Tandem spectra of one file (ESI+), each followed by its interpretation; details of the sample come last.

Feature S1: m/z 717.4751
* 717.4766:100 "precursor"
* 660.4741:1
* 659.4691:8
* 451.2144:5 "C18H36NaO11+"
* 408.1924:1
* 407.1889:20
* 375.1993:1
* 363.1623:2 "C14H28NaO9+"
* 349.1842:4
* 89.0598:2 "C4H9O2+"
What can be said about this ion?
Likely formula C36H70O12 ([M+Na]+, ion C36H70NaO12+). RT 8.5 min.
Candidates for C36H70O12 [M+Na]+, with the chance of each: CCCCCCCCCCCCCCCCCC(=O)OCCOCCOCCOCCOCCOCCOCCOCCOCC(=O)O (43%); other (57%)

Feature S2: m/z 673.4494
* 673.4501:100 "precursor"
* 616.4501:2
* 615.4446:12
* 408.1931:1
* 407.1889:10
* 389.1778:1 "C16H30NaO9+"
* 363.1628:4
* 349.1836:3
* 331.1723:1 "C14H28NaO7+"
* 305.1573:1 "C12H26NaO7+"
What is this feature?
Tentatively CCCCCCCCCCCCCCCCCC(=O)OCCOCCOCCOCCOCCOCCOCCOCC(=O)O or a related isomer (C34H66O11, [M+Na]+). Likely class: Carboxylic acids and derivatives. RT 8.5 min.
Candidates for C34H66O11 [M+Na]+, with the chance of each: CCCCCCCCCCCCCCCCCC(=O)OCCOCCOCCOCCOCCOCCOCCOCC(=O)O (64%); other (36%)

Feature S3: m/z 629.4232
* 629.4240:100 "precursor"
* 572.4235:1
* 571.4184:10
* 364.1669:1
* 363.1628:20
* 345.1524:1
* 319.1365:1 "C12H24NaO8+"
* 305.1566:4 "C12H26NaO7+"
* 287.1462:1
What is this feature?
Tentatively CCCCCCCCCCCCCCCCCC(=O)OCCOCCOCCOCCOCCOCCOCC(=O)O or a related isomer (C32H62O10, [M+Na]+). RT 8.5 min.
Candidates for C32H62O10 [M+Na]+, with the chance of each: CCCCCCCCCCCCCCCCCC(=O)OCCOCCOCCOCCOCCOCCOCC(=O)O (51%); other (49%)

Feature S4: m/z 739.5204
* 312.2966:8
* 311.2939:100 "C20H39O2+"
* 227.2003:4 "C14H27O2+"
* 199.1693:5 "C12H23O2+"
* 133.0859:11
* 103.0389:9 "C4H7O3+"
* 89.0598:25 "C4H9O2+"
* 87.0441:7 "C4H7O2+"
* 71.0857:5 "C5H11+"
* 57.0703:6 "C4H9+"
Annotation?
Likely CCCCCCCCCCCCCCCCCC(=O)OCCOCCOCCOCCOCCOCCOCCOCCOCCOCC(=O)O or a close isomer (C38H74O13, [M+H]+). Likely class: Carboxylic acids and derivatives. RT 8.5 min.
Candidates for C38H74O13 [M+H]+, with the chance of each: CCCCCCCCCCCCCCCCCC(=O)OCCOCCOCCOCCOCCOCCOCCOCCOCCOCC(=O)O (73%); other (27%)

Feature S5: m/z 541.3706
* 541.3713:100 "precursor"
* 483.3655:4
* 276.1133:1
* 275.1099:33 "C10H20NaO7+"
* 217.1052:1
What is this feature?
Likely CCCCCCCCCCCCCCCCCC(=O)OCCOCCOCCOCCOCC(=O)O or a close isomer (C28H54O8, [M+Na]+). Likely class: Carboxylic acids and derivatives. RT 8.5 min.
Candidates for C28H54O8 [M+Na]+, with the chance of each: CCCCCCCCCCCCCCCCCC(=O)OCCOCCOCCOCCOCC(=O)O (79%); other (21%)

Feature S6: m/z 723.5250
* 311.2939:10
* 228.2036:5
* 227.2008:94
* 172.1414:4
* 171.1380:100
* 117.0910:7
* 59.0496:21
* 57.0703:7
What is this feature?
Tentative formulas, best first: C38H75O12+ 0.48. Fragments with one fitting formula: 59.0496 C3H7O+, 57.0703 C4H9+. RT 8.6 min.

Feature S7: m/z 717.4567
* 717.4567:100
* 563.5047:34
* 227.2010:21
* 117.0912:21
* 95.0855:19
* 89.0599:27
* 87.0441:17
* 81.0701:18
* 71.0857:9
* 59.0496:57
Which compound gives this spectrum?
Fragments with one fitting formula: 117.0912 C6H13O2+, 95.0855 C7H11+, 89.0599 C4H9O2+, 87.0441 C4H7O2+, 81.0701 C6H9+, 71.0857 C5H11+, 59.0496 C3H7O+. Commonly read as 89.0599 (polyethylene glycol unit), though other structures fit. RT 8.6 min.

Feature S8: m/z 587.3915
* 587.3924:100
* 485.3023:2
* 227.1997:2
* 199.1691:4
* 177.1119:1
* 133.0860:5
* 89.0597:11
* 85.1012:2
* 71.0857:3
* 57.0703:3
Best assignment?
Tentative formulas, best first: C28H60O10P+ 0.43; C33H56NaO7+ 0.20; C35H55O7+ 0.15. Fragments with one fitting formula: 89.0597 C4H9O2+, 85.1012 C6H13+, 71.0857 C5H11+, 57.0703 C4H9+. Commonly read as 89.0597 (polyethylene glycol unit), though other structures fit. RT 8.7 min.

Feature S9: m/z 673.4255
* 673.4304:100 "precursor"
* 613.4280:21
* 485.3000:6
* 227.2005:10 "C14H27O2+"
* 133.0861:5
* 121.1011:3 "C9H13+"
* 95.0854:7 "C7H11+"
* 89.0598:9
* 87.0440:5 "C4H7O2+"
* 81.0697:6 "C6H9+"
What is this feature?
Ion formula probably C34H66KO10+. This ion alone may not settle the call. RT 8.7 min.

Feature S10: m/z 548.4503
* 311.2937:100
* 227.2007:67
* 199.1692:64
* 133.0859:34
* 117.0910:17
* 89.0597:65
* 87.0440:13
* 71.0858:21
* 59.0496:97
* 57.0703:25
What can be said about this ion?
Tentative formulas, best first: C30H62NO7+ 0.68. Assuming C30H62NO7+: main product ions: 311.2937 C20H39O2+, 227.2007 C14H27O2+, 199.1692 C12H23O2+, 117.0910 C6H13O2+, 87.0440 C4H7O2+, 71.0858 C5H11+, 59.0496 C3H7O+, 57.0703 C4H9+. RT 8.7 min.

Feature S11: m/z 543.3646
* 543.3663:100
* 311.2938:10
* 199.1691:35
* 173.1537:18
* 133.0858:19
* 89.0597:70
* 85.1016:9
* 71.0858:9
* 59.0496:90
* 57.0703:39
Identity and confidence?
Tentative formulas, best first: C28H51N2O8+ 0.30. Fragments with one fitting formula: 89.0597 C4H9O2+, 85.1016 C6H13+, 71.0858 C5H11+, 59.0496 C3H7O+, 57.0703 C4H9+. Commonly read as 89.0597 (polyethylene glycol unit), though other structures fit. RT 8.7 min.

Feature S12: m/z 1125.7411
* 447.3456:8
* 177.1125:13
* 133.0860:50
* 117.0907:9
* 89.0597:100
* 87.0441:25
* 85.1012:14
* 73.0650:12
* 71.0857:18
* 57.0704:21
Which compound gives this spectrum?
Fragments with one fitting formula: 89.0597 C4H9O2+, 87.0441 C4H7O2+, 85.1012 C6H13+, 73.0650 C4H9O+, 71.0857 C5H11+, 57.0704 C4H9+. Commonly read as 89.0597 (polyethylene glycol unit), though other structures fit. RT 8.7 min.

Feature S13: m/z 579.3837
* 579.3866:100 "precursor"
* 519.3663:55 "C29H52NaO6+ (loss of C2H4O2)"
* 459.3446:34
* 311.2931:15 "C20H39O2+"
* 255.2321:36 "C16H31O2+"
* 171.1378:32 "C10H19O2+"
* 109.1012:17 "C8H13+"
* 95.0856:29 "C7H11+"
* 81.0702:27 "C6H9+"
* 57.0704:18 "C4H9+"
Annotation?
Ion formula probably C31H56NaO8+. RT 8.7 min.

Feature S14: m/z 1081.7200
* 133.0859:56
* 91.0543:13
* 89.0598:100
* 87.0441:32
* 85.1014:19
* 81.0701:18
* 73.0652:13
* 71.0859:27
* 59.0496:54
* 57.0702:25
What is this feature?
Fragments with one fitting formula: 91.0543 C7H7+, 89.0598 C4H9O2+, 87.0441 C4H7O2+, 85.1014 C6H13+, 81.0701 C6H9+, 73.0652 C4H9O+, 71.0859 C5H11+, 59.0496 C3H7O+, 57.0702 C4H9+. Commonly read as 89.0598 (polyethylene glycol unit), though other structures fit. RT 8.7 min.

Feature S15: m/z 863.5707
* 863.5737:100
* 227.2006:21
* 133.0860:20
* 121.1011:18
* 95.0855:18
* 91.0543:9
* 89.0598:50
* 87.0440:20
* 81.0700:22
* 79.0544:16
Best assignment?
Fragments with one fitting formula: 121.1011 C9H13+, 95.0855 C7H11+, 91.0543 C7H7+, 89.0598 C4H9O2+, 87.0440 C4H7O2+, 81.0700 C6H9+, 79.0544 C6H7+. Commonly read as 91.0543 (benzyl or tropylium), 89.0598 (polyethylene glycol unit), though other structures fit. RT 8.8 min.

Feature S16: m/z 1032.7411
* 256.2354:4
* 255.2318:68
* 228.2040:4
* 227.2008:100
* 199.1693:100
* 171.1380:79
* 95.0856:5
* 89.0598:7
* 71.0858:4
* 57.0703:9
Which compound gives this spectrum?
Fragments with one fitting formula: 95.0856 C7H11+, 89.0598 C4H9O2+, 57.0703 C4H9+. RT 8.8 min.

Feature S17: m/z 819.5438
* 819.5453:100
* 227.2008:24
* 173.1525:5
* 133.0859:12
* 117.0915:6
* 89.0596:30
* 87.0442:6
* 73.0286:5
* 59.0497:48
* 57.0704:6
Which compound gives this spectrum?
Fragments with one fitting formula: 117.0915 C6H13O2+, 89.0596 C4H9O2+, 87.0442 C4H7O2+, 73.0286 C3H5O2+, 59.0497 C3H7O+, 57.0704 C4H9+. Commonly read as 89.0596 (polyethylene glycol unit), though other structures fit. RT 8.8 min.

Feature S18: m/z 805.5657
* 805.5648:100 "precursor"
* 228.2044:8
* 227.2009:67 "C14H27O2+"
* 133.0862:14
* 95.0856:4 "C7H11+"
* 89.0598:21 "C4H9O2+"
* 87.0440:10 "C4H7O2+"
* 73.0651:4 "C4H9O+"
* 59.0496:14 "C3H7O+"
* 57.0703:9 "C4H9+"
What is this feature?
Likely formula C41H82O13 ([M+Na]+, ion C41H82NaO13+). This ion alone may not settle the call. RT 8.8 min.

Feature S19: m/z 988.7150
* 256.2351:5
* 255.2318:86 "C16H31O2+"
* 227.2007:23 "C14H27O2+"
* 199.1693:23 "C12H23O2+"
* 172.1413:4
* 171.1380:100 "C10H19O2+"
* 89.0597:4 "C4H9O2+"
* 57.0703:8 "C4H9+"
Annotation?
Ion formula probably C50H102NO17+. RT 8.8 min.
Candidates for C50H98O17 [M+NH4]+, with the chance of each: CCCCCCCCCCCCCC(=O)OCCOCCOCCOCCOCCOCCOCCOCCOCCOCCOCCOCCOCCOCCOC(=O)CCCCCCC (in silico) (17%); other (83%)

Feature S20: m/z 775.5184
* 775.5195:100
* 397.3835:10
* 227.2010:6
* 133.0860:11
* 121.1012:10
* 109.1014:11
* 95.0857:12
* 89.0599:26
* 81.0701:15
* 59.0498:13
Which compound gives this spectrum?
Fragments with one fitting formula: 121.1012 C9H13+, 109.1014 C8H13+, 95.0857 C7H11+, 89.0599 C4H9O2+, 81.0701 C6H9+, 59.0498 C3H7O+. Commonly read as 89.0599 (polyethylene glycol unit), though other structures fit. RT 8.8 min.

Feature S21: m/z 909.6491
* 909.6520:11 "precursor"
* 323.2572:27
* 227.2005:24 "C14H27O2+"
* 199.1694:100 "C12H23O2+"
* 133.0860:22
* 95.0854:11 "C7H11+"
* 91.0542:9 "C7H7+"
* 89.0600:52 "C4H9O2+"
* 87.0439:24 "C4H7O2+"
* 71.0859:11 "C5H11+"
Best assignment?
Likely formula C46H94O15 ([M+Na]+, ion C46H94NaO15+). This ion alone may not settle the call. RT 8.8 min.

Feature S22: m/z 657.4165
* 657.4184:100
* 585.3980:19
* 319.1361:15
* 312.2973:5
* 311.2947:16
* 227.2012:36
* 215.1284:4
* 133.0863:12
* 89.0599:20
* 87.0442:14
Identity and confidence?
Fragments with one fitting formula: 89.0599 C4H9O2+, 87.0442 C4H7O2+. Commonly read as 89.0599 (polyethylene glycol unit), though other structures fit. RT 8.8 min.

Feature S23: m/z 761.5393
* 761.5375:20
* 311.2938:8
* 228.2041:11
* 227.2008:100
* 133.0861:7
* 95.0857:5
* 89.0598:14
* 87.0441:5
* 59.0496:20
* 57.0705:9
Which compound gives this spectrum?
Fragments with one fitting formula: 95.0857 C7H11+, 89.0598 C4H9O2+, 59.0496 C3H7O+, 57.0705 C4H9+. RT 8.8 min.

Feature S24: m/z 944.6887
* 256.2352:5
* 255.2318:82 "C16H31O2+"
* 228.2041:6
* 227.2008:96 "C14H27O2+"
* 200.1727:4
* 199.1693:100 "C12H23O2+"
* 171.1381:95 "C10H19O2+"
* 89.0597:6 "C4H9O2+"
* 71.0858:4 "C5H11+"
* 57.0703:9 "C4H9+"
Annotation?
Likely formula C48H94O16 ([M+NH4]+, ion C48H98NO16+). Likely class: Glycerolipids. RT 8.8 min.
Candidates for C48H94O16 [M+NH4]+, with the chance of each: CCCCCCCCCCCCCC(=O)OCCOCCOCCOCCOCCOCCOCCOCCOCCOCCOCCOCCOCCOC(=O)CCCCCCC (in silico) (11%); CCCCCCCCCCCC(=O)OCCOCCOCCOCCOCCOCCOCCOCCOCCOCCOCCOCCOCCOC(=O)CCCCCCCCC (in silico) (10%); other (79%)

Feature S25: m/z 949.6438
* 949.6400:100 "precursor"
* 256.2343:22
* 255.2318:10 "C16H31O2+"
* 227.2007:10 "C14H27O2+"
* 199.1694:13 "C12H23O2+"
* 172.1416:11
* 171.1381:32 "C10H19O2+"
* 95.0854:11 "C7H11+"
* 89.0599:41 "C4H9O2+"
* 67.0545:8 "C5H7+"
Which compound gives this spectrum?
Likely formula C48H94O16 ([M+Na]+, ion C48H94NaO16+). This ion alone may not settle the call. RT 8.8 min.

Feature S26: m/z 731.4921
* 731.4939:100 "precursor"
* 227.2009:13 "C14H27O2+"
* 184.0741:4 "C9H12O4+•"
* 133.0861:8
* 113.0597:4 "C6H9O2+"
* 101.0598:4 "C5H9O2+"
* 89.0597:12 "C4H9O2+"
* 87.0441:7 "C4H7O2+"
* 71.0858:4 "C5H11+"
* 59.0496:12 "C3H7O+"
Identity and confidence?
Likely formula C37H72O12 ([M+Na]+, ion C37H72NaO12+). This ion alone may not settle the call. RT 8.9 min.

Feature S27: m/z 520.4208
* 311.2938:22 "C20H39O2+"
* 228.2043:5
* 227.2009:100 "C14H27O2+"
* 172.1411:4
* 171.1381:92 "C10H19O2+"
* 89.0598:3
* 73.0287:3
* 57.0703:3
Best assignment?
Tentatively CCCCCCCCCCCC(=O)OCCOCCOCCOCCOC(=O)CCCCCCC or a related isomer (C28H54O7, [M+NH4]+). RT 8.9 min.
Candidates for C28H54O7 [M+NH4]+, with the chance of each: CCCCCCCCCCCC(=O)OCCOCCOCCOCCOC(=O)CCCCCCC (35%); CCCCCCCCCCCC(=O)OCCOCCOCCOCCOC(=O)C(CC)CCCC (24%); other (41%)

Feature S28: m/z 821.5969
* 821.5972:100 "precursor"
* 199.1692:15 "C12H23O2+"
* 133.0858:6
* 131.0860:5 "C10H11+"
* 131.0704:28 "C6H11O3+"
* 95.0854:7 "C7H11+"
* 89.0600:20 "C4H9O2+"
* 81.0312:7 "C3H6NaO+"
* 67.0547:5 "C5H7+"
* 59.0496:52 "C3H7O+"
What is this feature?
Likely formula C42H86O13 ([M+Na]+, ion C42H86NaO13+). This ion alone may not settle the call. RT 8.9 min.

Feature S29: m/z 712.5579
* 326.3135:11
* 325.3099:100 "C21H41O2+"
* 311.2937:6 "C20H39O2+"
* 133.0861:11
* 89.0598:17
Which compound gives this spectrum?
Ion formula probably C37H78NO11+. RT 8.9 min.
Candidates for C37H74O11 [M+NH4]+, with the chance of each: CCCCCCCCCCCCCCCCCCC(=O)OCCOCCOCCOCCOCCOCCOCCOCCOCCO (44%); other (56%)

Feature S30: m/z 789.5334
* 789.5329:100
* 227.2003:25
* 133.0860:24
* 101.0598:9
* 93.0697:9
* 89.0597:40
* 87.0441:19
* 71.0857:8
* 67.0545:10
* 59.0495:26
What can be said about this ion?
Fragments with one fitting formula: 93.0697 C7H9+, 89.0597 C4H9O2+, 87.0441 C4H7O2+, 71.0857 C5H11+, 67.0545 C5H7+, 59.0495 C3H7O+. Commonly read as 89.0597 (polyethylene glycol unit), though other structures fit. RT 8.9 min.

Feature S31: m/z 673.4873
* 673.4872:100 "precursor"
* 311.2941:5 "C20H39O2+"
* 227.2010:4 "C14H27O2+"
* 133.0862:6
* 131.1071:4 "C7H15O2+"
* 89.0599:12
* 87.0443:4 "C4H7O2+"
* 73.0651:20 "C4H9O+"
* 67.0548:2 "C5H7+"
* 59.0497:7 "C3H7O+"
Annotation?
Tentatively CCCCCCCCCCCCCCCCCC(=O)OCCOCCOCCOCCOCCOCCOCCOCCOC or a related isomer (C35H70O10, [M+Na]+). This ion alone may not settle the call. RT 8.9 min.

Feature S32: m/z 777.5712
* 777.5713:100 "precursor"
* 227.2020:4
* 199.1697:5 "C12H23O2+"
* 133.1019:3
* 133.0860:6
* 95.0857:5 "C7H11+"
* 89.0600:15 "C4H9O2+"
* 87.0442:4 "C4H7O2+"
* 81.0702:6 "C6H9+"
* 59.0496:32 "C3H7O+"
What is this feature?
Tentatively CCCCCCCCCCCCCCCCCCOCCOCCOCCOCCOCCOCCOCCOCCOCCOCCOCCO or a related isomer (C40H82O12, [M+Na]+). Likely class: Organooxygen compounds. This ion alone may not settle the call. RT 8.9 min.

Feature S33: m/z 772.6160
* 312.2973:21
* 311.2939:25 "C20H39O2+"
* 177.1121:14 "C8H17O4+"
* 133.0860:51
* 117.0911:17 "C6H13O2+"
* 89.0598:100 "C4H9O2+"
* 85.1013:17 "C6H13+"
* 71.0858:24 "C5H11+"
* 59.0496:32 "C3H7O+"
* 57.0704:20 "C4H9+"
Identity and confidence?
Tentatively CCCCCCCCCCCCCCCCCCOCCOCCOCCOCCOCCOCCOCCOCCOCCOCCOCCO or a related isomer (C40H82O12, [M+NH4]+). RT 8.9 min.
Candidates for C40H82O12 [M+NH4]+, with the chance of each: CCCCCCCCCCCCCCCCCCOCCOCCOCCOCCOCCOCCOCCOCCOCCOCCOCCO (56%); other (44%)

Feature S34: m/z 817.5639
* 817.5651:100 "precursor"
* 617.3866:2 "C30H58NaO11+"
* 227.2008:4 "C14H27O2+"
* 200.1730:4
* 199.1696:2 "C12H23O2+"
* 131.0704:6 "C6H11O3+"
* 117.0910:5 "C6H13O2+"
* 89.0597:5 "C4H9O2+"
* 87.0439:3 "C4H7O2+"
* 59.0495:26 "C3H7O+"
Identity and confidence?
Tentatively CCCCCCCCCCCC(=O)OCCOCCOCCOCCOCCOCCOCCOCCOCCOCCOC(=O)CCCCCCCCC or a related isomer (C42H82O13, [M+Na]+). RT 8.9 min.
Candidates for C42H82O13 [M+Na]+, with the chance of each: CCCCCCCCCCCC(=O)OCCOCCOCCOCCOCCOCCOCCOCCOCCOCCOC(=O)CCCCCCCCC (63%); other (37%)

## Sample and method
Organism or sample type: Homo sapiens
Mass spectrometer: Q Exactive
Study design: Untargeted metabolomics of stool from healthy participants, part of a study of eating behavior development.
This injection: extract: ethanol-water (9:1); material: stool; method: C18 RP-UHPLC, Q Exactive, positive mode; clinical group: healthy
Study: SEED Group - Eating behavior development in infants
